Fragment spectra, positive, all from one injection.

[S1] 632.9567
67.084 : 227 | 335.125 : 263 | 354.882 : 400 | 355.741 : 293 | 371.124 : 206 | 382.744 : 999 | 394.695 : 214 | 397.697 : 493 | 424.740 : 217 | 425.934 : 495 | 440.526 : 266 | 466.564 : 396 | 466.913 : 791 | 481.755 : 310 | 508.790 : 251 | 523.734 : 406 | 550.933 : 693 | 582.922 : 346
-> Likely inorganic or metal-containing ion. tR 25.5 min.

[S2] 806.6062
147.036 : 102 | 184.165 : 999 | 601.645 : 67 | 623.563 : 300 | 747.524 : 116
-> Best ion formula, uncertain: C47H85NO7P+. Some main peaks are unassigned, so the spectrum may be mixed. tR 25.6 min.

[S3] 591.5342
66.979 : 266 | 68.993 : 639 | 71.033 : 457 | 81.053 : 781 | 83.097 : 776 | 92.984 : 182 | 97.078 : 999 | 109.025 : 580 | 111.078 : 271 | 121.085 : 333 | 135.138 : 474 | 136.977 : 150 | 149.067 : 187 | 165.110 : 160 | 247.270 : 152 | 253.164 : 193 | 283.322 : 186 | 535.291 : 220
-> No confident match or formula. tR 25.5 min.

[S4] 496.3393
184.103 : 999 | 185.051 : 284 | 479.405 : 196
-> Best ion formula, uncertain: C24H51NO7P+. Some main peaks are unassigned, so the spectrum may be mixed. tR 25.5 min.

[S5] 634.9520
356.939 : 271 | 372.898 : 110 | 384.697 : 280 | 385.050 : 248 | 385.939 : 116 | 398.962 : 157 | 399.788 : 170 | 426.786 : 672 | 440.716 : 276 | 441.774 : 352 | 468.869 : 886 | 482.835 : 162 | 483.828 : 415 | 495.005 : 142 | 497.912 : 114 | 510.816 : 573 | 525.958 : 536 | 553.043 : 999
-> Likely inorganic or metal-containing ion. tR 25.5 min.

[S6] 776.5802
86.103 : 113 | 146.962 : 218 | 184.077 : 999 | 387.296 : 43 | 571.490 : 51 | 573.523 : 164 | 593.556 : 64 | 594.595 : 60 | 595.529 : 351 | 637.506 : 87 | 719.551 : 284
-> Best ion formula, uncertain: C42H83NO9P+. tR 25.5 min.

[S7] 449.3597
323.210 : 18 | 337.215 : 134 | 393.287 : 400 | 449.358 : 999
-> Best ion formula, uncertain: C26H50NaO4+. This ion alone may not settle the call. tR 25.5 min.

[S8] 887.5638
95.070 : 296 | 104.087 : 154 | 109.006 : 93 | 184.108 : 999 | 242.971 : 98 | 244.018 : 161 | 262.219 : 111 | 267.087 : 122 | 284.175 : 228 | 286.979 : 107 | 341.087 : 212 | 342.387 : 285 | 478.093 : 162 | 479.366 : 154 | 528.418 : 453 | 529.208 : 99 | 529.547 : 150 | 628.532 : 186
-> Best ion formula, uncertain: C47H84O13P+. This ion alone may not settle the call. tR 25.5 min.

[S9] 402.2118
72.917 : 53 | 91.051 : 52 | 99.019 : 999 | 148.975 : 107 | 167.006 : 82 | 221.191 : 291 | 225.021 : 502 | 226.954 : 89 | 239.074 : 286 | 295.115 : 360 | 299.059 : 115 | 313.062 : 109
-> Likely siloxane background ion. A better scan would help confirm this. tR 25.5 min.

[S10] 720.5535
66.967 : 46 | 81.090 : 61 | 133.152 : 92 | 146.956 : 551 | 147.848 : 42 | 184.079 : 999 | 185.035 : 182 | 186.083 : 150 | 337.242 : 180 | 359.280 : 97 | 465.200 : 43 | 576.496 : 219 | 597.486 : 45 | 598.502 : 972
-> Best ion formula, uncertain: C39H79NO8P+. A better scan would help confirm this. Some main peaks are unassigned, so the spectrum may be mixed. tR 25.5 min.

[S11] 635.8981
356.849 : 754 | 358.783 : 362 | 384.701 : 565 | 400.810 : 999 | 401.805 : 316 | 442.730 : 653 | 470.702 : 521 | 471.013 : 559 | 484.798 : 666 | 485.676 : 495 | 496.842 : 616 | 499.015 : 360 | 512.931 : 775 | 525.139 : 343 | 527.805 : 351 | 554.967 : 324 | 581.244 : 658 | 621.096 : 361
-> Likely inorganic or metal-containing ion. tR 25.5 min.

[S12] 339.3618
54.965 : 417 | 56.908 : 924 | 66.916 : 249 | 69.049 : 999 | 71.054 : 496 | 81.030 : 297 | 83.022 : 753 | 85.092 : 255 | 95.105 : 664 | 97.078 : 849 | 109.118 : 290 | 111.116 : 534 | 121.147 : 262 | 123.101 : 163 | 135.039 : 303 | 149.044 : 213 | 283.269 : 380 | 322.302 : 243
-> Not annotated. tR 25.5 min.

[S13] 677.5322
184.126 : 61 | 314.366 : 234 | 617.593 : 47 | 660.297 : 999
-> Ion formula C39H74NaO7+; adduct and structure open. This ion alone may not settle the call. Some main peaks are unassigned, so the spectrum may be mixed. tR 25.6 min.

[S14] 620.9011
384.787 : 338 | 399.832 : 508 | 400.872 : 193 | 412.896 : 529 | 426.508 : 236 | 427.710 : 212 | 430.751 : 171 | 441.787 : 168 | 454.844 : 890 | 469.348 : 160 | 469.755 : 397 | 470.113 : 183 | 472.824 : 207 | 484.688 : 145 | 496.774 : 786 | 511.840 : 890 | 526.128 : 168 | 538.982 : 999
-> Likely inorganic or metal-containing ion. tR 25.6 min.

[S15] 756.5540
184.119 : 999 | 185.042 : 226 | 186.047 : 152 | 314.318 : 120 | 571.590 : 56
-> Best ion formula, uncertain: C42H79NO8P+. A better scan would help confirm this. Some main peaks are unassigned, so the spectrum may be mixed. tR 25.5 min.

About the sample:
Organism: Homo sapiens
Instrument: Orbitrap Eclipse
Study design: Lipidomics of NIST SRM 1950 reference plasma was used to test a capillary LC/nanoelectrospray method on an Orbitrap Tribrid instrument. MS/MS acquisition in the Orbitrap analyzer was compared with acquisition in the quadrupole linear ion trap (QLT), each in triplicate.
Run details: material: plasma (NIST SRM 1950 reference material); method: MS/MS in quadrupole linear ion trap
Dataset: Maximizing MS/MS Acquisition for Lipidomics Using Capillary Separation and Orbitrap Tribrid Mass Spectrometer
